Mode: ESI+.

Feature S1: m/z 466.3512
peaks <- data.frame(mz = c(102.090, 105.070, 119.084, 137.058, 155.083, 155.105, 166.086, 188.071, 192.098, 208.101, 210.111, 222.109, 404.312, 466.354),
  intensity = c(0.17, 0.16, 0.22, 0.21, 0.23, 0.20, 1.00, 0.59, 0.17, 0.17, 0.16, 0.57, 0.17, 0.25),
  ion = c("C5H12NO+", "C8H9+", "C9H11+", "C8H9O2+", NA, "C9H15O2+", "C9H12NO2+", "C11H10NO2+", NA, NA, "C11H16NO3+", NA, "C25H42NO3+ (loss of C2H6O2)", "precursor"))
Interpretation: Ion formula probably C27H48NO5+. (p = 0.75). Retention 13.5 min.

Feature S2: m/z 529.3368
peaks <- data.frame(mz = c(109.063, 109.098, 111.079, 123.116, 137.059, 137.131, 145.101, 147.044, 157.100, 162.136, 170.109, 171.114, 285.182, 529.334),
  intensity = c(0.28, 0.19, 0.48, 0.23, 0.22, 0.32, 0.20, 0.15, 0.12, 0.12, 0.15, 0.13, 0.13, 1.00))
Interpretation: By mass alone: 145.101 C11H13+, 123.116 C9H15+. Retention 13.6 min.

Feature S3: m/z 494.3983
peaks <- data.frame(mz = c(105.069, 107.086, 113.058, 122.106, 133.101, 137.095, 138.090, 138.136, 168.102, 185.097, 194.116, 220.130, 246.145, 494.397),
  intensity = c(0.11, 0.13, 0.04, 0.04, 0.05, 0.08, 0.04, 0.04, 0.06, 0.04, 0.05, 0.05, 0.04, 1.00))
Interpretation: By mass alone: 107.086 C8H11+, 105.069 C8H9+. Retention 13.5 min.

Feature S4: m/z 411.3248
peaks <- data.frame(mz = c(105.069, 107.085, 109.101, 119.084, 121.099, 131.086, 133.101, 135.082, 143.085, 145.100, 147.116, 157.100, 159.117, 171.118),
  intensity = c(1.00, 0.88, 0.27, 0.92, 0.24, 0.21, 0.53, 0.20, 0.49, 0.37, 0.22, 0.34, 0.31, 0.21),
  ion = c("C8H9+", "C8H11+", "C8H13+", "C9H11+", NA, "C10H11+", NA, NA, "C11H11+", "C11H13+", "C11H15+", "C12H13+", "C12H15+", NA))
Interpretation: Ion formula probably C28H43O2+. (p = 0.59). Retention 13.6 min.

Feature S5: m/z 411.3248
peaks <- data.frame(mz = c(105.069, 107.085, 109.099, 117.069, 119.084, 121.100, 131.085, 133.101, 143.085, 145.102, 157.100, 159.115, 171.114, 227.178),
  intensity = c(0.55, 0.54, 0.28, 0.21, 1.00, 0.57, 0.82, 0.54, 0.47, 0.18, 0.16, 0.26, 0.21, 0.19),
  ion = c("C8H9+", "C8H11+", NA, "C9H9+", "C9H11+", NA, "C10H11+", NA, "C11H11+", "C11H13+", "C12H13+", NA, NA, "C17H23+"))
Interpretation: Ion formula probably C28H43O2+. (p = 0.54). Retention 13.6 min.

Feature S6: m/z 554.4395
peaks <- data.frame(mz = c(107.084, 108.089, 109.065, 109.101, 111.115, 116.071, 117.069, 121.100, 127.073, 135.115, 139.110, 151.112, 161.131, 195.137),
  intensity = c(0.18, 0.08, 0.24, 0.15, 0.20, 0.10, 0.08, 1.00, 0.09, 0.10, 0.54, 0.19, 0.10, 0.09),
  ion = c(NA, NA, "C7H9O+", "C8H13+", "C8H15+", NA, "C9H9+", NA, NA, "C10H15+", "C9H15O+", "C10H15O+", "C12H17+", "C12H19O2+"))
Interpretation: Ion formula probably C32H60NO6+. A better scan would help confirm this. (p = 0.80). Retention 13.6 min.

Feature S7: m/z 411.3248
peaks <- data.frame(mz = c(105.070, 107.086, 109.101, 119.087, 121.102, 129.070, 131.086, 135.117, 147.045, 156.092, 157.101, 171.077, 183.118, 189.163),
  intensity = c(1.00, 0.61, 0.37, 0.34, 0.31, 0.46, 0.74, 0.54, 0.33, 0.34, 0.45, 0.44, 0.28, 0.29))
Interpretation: By mass alone: 157.101 C12H13+, 135.117 C10H15+, 131.086 C10H11+, 129.070 C10H9+, 109.101 C8H13+, 107.086 C8H11+, 105.070 C8H9+. Retention 13.6 min.

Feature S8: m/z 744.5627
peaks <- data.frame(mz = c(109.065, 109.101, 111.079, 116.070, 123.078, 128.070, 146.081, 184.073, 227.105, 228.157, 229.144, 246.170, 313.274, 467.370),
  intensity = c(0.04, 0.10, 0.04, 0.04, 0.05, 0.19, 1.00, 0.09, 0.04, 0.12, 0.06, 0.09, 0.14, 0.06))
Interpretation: By mass alone: 146.081 C6H12NO3+, 109.101 C8H13+. Retention 13.5 min.

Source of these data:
Sample origin: Oldenlandia diffusa
Instrument: 6545 Q-TOF LC/MS
Preparation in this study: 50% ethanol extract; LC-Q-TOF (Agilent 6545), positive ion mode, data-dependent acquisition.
Extract: 50% ethanol
Material: herbal medicine (traditional Chinese medicine) extract
Title: TCM BHSSC 50% EtOH extract Positive ion data
